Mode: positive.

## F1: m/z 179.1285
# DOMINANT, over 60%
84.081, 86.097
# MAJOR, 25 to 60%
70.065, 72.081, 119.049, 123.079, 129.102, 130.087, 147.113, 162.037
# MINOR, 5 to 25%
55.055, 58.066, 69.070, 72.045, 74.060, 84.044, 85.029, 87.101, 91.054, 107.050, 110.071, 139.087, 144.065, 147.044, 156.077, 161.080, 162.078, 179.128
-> Ion formula probably C9H15N4+. The call may need more than this one scan. It comes off at 0.5 min.

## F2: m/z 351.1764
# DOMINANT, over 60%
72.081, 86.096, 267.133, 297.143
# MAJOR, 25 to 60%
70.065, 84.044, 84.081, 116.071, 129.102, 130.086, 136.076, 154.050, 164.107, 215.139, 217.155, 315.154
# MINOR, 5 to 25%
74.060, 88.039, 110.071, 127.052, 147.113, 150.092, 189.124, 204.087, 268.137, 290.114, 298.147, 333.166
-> Ion C14H27N2O8+, likely [M+H]+ of C14H26N2O8; structure open. A better scan would help confirm this. It comes off at 0.6 min.

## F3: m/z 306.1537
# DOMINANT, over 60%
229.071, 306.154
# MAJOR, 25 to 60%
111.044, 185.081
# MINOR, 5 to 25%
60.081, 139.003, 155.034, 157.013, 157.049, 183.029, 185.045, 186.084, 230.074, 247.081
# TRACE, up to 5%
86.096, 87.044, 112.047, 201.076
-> Main product ions: 229.071 C10H13O6+, 185.081 C9H13O4+, 157.013 C6H5O5+, 155.034 C7H7O4+, 111.044 C6H7O2+, 60.081 C3H10N+. Ion formula probably C13H24NO7+. It comes off at 0.6 min.

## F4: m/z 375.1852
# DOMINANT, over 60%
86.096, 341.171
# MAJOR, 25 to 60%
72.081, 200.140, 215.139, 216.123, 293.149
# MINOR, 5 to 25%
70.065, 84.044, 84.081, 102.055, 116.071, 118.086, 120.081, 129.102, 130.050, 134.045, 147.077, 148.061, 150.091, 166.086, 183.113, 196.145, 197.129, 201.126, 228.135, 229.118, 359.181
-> Main product ions: 216.123 C10H18NO4+, 200.140 C9H18N3O2+, 86.096 C5H12N+. Ion formula probably C15H27N4O7+. It comes off at 0.6 min.

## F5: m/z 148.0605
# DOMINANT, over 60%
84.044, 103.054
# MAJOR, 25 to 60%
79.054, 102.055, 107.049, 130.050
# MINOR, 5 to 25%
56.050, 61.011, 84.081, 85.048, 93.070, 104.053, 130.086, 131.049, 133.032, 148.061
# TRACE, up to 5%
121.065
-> Assigned ions: 130.050 C5H8NO3+, 102.055 C4H8NO2+, 84.044 C4H6NO+, 56.050 C3H6N+. glutamic acid, NC(CCC(=O)O)C(=O)O; C5H9NO4, [M+H]+. No standard was run. It comes off at 0.6 min.

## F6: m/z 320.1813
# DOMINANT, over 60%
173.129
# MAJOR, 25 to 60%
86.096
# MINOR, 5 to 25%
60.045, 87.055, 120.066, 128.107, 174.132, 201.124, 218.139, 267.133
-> Assigned ions: 201.124 C9H17N2O3+, 173.129 C8H17N2O2+, 86.096 C5H12N+. Ion C13H26N3O6+, likely [M+H]+ of C13H25N3O6; structure open. It comes off at 0.6 min.
Structure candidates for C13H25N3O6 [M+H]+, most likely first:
  Ser-Ile-Thr, CCC(C)C(NC(=O)C(N)CO)C(=O)NC(C(=O)O)C(C)O, p=0.30
  Ser-Leu-Thr, CC(C)CC(NC(=O)C(N)CO)C(=O)NC(C(=O)O)C(C)O, p=0.07
  none of these, p=0.63

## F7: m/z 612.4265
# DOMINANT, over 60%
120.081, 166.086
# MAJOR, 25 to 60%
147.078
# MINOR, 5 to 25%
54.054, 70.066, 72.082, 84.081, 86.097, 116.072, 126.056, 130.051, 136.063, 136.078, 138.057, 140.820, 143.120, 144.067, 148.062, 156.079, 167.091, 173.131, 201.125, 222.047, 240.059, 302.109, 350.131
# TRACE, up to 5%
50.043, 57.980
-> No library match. No confident formula. By mass alone: 120.081 C8H10N+, 116.072 C5H10NO2+, 86.097 C5H12N+, 84.081 C5H10N+, 72.082 C4H10N+. It comes off at 0.6 min.

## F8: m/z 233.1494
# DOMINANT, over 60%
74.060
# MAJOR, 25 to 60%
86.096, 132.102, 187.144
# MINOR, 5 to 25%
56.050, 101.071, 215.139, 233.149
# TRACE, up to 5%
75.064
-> Peaks explained: 187.144 C9H19N2O2+, 132.102 C6H14NO2+, 86.096 C5H12N+, 74.060 C3H8NO+. Ion C10H21N2O4+, likely [M+H]+ of C10H20N2O4; structure open. It comes off at 0.6 min.
Structure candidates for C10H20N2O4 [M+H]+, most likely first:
  Threonylleucine, CC(C)CC(NC(=O)C(N)C(C)O)C(=O)O, p=0.30
  Thr-Ile, CCC(C)C(NC(=O)C(N)C(C)O)C(=O)O, p=0.10
  none of these, p=0.60

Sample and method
Sample origin: Mus musculus
Mass spectrometer: Q-Exactive
Preparation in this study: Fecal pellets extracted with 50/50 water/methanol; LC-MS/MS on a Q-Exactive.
Setting: On counter
Material: feces
Extract: 50/50 water/methanol
Dose: 4 weeks
Cage: 11
Medium: high-fat diet
Treatment: room air control
Latitude and longitude as deposited: 32.84 N, 117.26 W
Time: collection 2
Genotype: LDLR knockout
Project: Mouse Fecal Metabolites
Repository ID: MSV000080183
